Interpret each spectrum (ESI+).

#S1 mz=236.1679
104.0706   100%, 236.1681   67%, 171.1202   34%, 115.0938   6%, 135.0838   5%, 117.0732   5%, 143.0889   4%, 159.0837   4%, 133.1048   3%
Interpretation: Formula candidates: C11H26NO2S+ 0.82. The first would be C11H25NO2S as [M+H]+. Assuming C11H26NO2S+: fragment formulas: 171.1202 C10H19S+, 135.0838 C6H15OS+, 117.0732 C6H13S+, 104.0706 C4H10NO2+. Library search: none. Retention 1.2 min.

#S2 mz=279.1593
149.0237   100% C8H5O3+, 220.9719   9%, 229.9237   6%, 252.9288   6%, 279.1561   5%, 220.8891   4%, 198.8983   3%
Interpretation: Ion C16H23O4+, likely [M+H]+ of C16H22O4; structure open. Likely class: Benzene and substituted derivatives. This scan alone may not settle the call. Estimated probability 0.79. Retention 1.3 min.

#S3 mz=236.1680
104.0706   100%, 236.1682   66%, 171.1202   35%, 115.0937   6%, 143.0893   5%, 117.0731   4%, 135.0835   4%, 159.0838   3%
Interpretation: Formula candidates: C11H26NO2S+ 0.79. The first would be C11H25NO2S as [M+H]+. Assuming C11H26NO2S+: peaks explained: 171.1202 C10H19S+, 143.0893 C8H15S+, 117.0731 C6H13S+, 104.0706 C4H10NO2+. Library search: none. Retention 1.4 min.

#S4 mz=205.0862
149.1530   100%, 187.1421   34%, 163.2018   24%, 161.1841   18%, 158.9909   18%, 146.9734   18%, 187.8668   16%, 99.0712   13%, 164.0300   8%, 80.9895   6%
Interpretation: Ion formula probably C12H13O3+. This scan alone may not settle the call. Much of the strong signal is not assigned to this ion. Retention 1.6 min.

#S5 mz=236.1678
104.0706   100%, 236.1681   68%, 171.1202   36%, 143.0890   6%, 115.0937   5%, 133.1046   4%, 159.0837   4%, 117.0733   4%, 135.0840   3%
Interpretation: Formula candidates: C11H26NO2S+ 0.80. The first would be C11H25NO2S as [M+H]+. Assuming C11H26NO2S+: peaks explained: 171.1202 C10H19S+, 143.0890 C8H15S+, 133.1046 C7H17S+, 104.0706 C4H10NO2+. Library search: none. Retention 1.7 min.

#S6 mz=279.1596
149.0237   100% C8H5O3+, 220.9725   7%, 252.9276   5%, 158.9042   4%, 229.9244   4%, 220.8912   3%
Interpretation: Ion C16H23O4+, likely [M+H]+ of C16H22O4; structure open. Likely class: Benzene and substituted derivatives. This scan alone may not settle the call. Estimated probability 0.88. Retention 1.7 min.
Possible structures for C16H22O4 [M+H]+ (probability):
Dibutyl phthalate, CCCCOC(=O)c1ccccc1C(=O)OCCCC: 0.26
Diisobutyl phthalate, CC(C)COC(=O)c1ccccc1C(=O)OCC(C)C: 0.05
Octyl hydrogen phthalate, CCCCCCCCOC(=O)c1ccccc1C(=O)O: 0.05
Butyl isobutyl phthalate, CCCCOC(=O)c1ccccc1C(=O)OCC(C)C: 0.03
other: 0.61

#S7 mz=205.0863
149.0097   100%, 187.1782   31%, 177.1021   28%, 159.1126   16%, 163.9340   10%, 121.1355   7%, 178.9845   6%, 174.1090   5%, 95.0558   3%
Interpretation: Ion formula probably C12H13O3+. This scan alone may not settle the call. Much of the strong signal is not assigned to this ion. Retention 1.8 min.

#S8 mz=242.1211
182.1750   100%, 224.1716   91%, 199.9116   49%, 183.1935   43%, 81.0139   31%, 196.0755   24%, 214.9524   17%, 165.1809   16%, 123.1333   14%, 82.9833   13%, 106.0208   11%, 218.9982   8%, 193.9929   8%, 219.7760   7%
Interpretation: Ion formula probably C12H20NO2S+. This scan alone may not settle the call. Much of the strong signal is not assigned to this ion. Retention 1.8 min.

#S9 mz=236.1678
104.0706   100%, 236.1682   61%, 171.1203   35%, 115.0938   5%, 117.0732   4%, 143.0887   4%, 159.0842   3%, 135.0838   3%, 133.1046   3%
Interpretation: Formula candidates: C11H26NO2S+ 0.80. The first would be C11H25NO2S as [M+H]+. Assuming C11H26NO2S+: fragment formulas: 171.1203 C10H19S+, 143.0887 C8H15S+, 117.0732 C6H13S+, 104.0706 C4H10NO2+. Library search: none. Retention 1.9 min.

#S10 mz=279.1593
149.0237   100% C8H5O3+, 220.9706   6%, 252.9284   5%, 229.9249   3%, 218.9365   3%
Interpretation: Ion C16H23O4+, likely [M+H]+ of C16H22O4; structure open. Likely class: Benzene and substituted derivatives. This scan alone may not settle the call. Estimated probability 0.91. Retention 1.9 min.
Possible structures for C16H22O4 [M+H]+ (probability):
Dibutyl phthalate, CCCCOC(=O)c1ccccc1C(=O)OCCCC: 0.30
Diisobutyl phthalate, CC(C)COC(=O)c1ccccc1C(=O)OCC(C)C: 0.10
MEHP, CCCCC(CC)COC(=O)c1ccccc1C(=O)O: 0.07
Octyl hydrogen phthalate, CCCCCCCCOC(=O)c1ccccc1C(=O)O: 0.05
other: 0.48

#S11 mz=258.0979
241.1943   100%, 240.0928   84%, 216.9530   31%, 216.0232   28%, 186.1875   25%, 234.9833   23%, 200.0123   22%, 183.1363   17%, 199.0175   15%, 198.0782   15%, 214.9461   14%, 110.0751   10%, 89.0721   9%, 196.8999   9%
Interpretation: Mass differences fit C2H4O2 to 198.0782. By mass alone: 89.0721 C3H9N2O+. No formula scored well. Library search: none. Retention 2.0 min.

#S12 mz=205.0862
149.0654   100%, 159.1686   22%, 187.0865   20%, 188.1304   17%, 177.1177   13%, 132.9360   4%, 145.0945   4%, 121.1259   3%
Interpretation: Ion formula probably C12H13O3+. This scan alone may not settle the call. Much of the strong signal is not assigned to this ion. Retention 2.0 min.

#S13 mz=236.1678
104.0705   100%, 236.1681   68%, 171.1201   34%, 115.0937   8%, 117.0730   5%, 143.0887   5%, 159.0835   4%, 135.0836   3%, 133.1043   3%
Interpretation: Formula candidates: C11H26NO2S+ 0.82. The first would be C11H25NO2S as [M+H]+. Assuming C11H26NO2S+: fragment formulas: 171.1201 C10H19S+, 159.0835 C8H15OS+, 143.0887 C8H15S+, 117.0730 C6H13S+, 104.0705 C4H10NO2+. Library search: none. Retention 2.1 min.

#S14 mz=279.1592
149.0236   100% C8H5O3+, 198.8963   66%, 180.8946   12%, 158.9126   10%, 260.8522   6%, 229.9243   5%
Interpretation: Ion C16H23O4+, likely [M+H]+ of C16H22O4; structure open. Likely class: Benzene and substituted derivatives. Estimated probability 0.86. Retention 2.1 min.

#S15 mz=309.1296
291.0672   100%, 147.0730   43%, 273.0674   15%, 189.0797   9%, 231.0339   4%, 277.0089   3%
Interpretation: The ion is C11H21N2O8+. This scan alone may not settle the call. Much of the strong signal is not assigned to this ion. Retention 2.2 min.

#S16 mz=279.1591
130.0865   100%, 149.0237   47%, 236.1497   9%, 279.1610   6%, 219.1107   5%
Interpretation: Ion C16H23O4+, likely [M+H]+ of C16H22O4; structure open. Much of the strong signal is not assigned to this ion. Retention 2.4 min.

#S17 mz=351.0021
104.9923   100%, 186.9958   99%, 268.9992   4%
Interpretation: Probably not a sample metabolite as such: salt cluster ion, C8H12O8Na5+. Estimated probability 0.97. Retention 2.5 min.

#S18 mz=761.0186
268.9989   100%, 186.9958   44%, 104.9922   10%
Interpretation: Probably not a sample metabolite as such: salt cluster ion, C18H27O18Na10+. Estimated probability 0.85. Retention 2.5 min.

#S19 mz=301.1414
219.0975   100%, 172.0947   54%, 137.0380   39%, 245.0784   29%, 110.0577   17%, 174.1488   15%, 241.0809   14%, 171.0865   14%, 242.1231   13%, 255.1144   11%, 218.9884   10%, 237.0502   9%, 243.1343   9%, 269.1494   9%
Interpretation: Mass differences fit C4H8 to 245.0784. By mass alone: 171.0865 C6H11N4O2+. Formula candidates: C14H17N6O2+ 0.23. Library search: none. Retention 2.6 min.

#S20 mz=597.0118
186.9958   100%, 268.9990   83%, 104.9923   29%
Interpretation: Probably not a sample metabolite as such: salt cluster ion, C14H21O14Na8+. Estimated probability 0.94. Retention 2.7 min.

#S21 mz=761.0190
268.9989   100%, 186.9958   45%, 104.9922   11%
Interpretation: Probably not a sample metabolite as such: salt cluster ion, C18H27O18Na10+. Estimated probability 0.85. Retention 2.7 min.

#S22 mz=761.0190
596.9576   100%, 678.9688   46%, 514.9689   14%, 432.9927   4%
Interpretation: Probably not a sample metabolite as such: salt cluster ion, C18H27O18Na10+. This scan alone may not settle the call. Estimated probability 0.84. Retention 2.7 min.

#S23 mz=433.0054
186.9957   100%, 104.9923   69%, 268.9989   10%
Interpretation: Probably not a sample metabolite as such: salt cluster ion, C10H15O10Na6+. Estimated probability 0.87. Retention 2.7 min.

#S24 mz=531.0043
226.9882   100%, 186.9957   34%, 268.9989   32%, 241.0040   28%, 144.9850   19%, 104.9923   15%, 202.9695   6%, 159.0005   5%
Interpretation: Reads as inorganic or metal-containing ion. This scan alone may not settle the call. Estimated probability 0.68. Retention 2.7 min.

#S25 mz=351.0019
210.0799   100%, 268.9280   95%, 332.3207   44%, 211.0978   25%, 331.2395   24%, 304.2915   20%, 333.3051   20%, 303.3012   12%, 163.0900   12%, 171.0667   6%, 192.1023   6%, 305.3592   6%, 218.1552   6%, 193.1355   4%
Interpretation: Probably not a sample metabolite as such: salt cluster ion, C8H12O8Na5+. This scan alone may not settle the call. Estimated probability 0.95. Retention 2.8 min.

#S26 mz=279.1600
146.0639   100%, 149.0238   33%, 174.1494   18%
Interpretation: The ion is C16H23O4+. This scan alone may not settle the call. Retention 2.9 min.

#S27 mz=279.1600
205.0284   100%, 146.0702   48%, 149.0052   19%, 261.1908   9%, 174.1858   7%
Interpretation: The ion is C16H23O4+. This scan alone may not settle the call. Much of the strong signal is not assigned to this ion. Retention 2.9 min.

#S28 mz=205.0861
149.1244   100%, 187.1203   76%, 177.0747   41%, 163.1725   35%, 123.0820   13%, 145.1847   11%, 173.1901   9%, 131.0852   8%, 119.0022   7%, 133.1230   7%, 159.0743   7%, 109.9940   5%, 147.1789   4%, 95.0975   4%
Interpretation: Ion formula probably C12H13O3+. This scan alone may not settle the call. Much of the strong signal is not assigned to this ion. Retention 3.1 min.

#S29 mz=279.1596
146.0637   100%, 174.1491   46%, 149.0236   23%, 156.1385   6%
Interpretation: The ion is C16H23O4+. This scan alone may not settle the call. Much of the strong signal is not assigned to this ion. Retention 3.1 min.

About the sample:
Species: Homo sapiens
Mass spectrometer: LTQ Velos ETD
Material: cerebrospinal fluid
Method: LC-MS/MS lipidomics, positive mode
Clinical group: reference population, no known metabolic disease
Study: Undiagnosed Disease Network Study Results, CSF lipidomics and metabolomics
